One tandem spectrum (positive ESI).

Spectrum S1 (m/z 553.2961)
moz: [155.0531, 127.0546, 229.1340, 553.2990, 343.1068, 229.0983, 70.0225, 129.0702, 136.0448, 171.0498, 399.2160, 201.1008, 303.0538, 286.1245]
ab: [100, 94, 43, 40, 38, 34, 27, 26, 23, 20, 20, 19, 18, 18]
By mass alone: 127.0546 C10H7+. Formula: undetermined. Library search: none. RT = 127 s

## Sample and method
Sample origin: Paenibacillus
Mass spectrometer: impact HD
Treatment: coffee extract
Time: 96 h
Material: bacterial culture extract
Medium: Nutrient Broth
Study: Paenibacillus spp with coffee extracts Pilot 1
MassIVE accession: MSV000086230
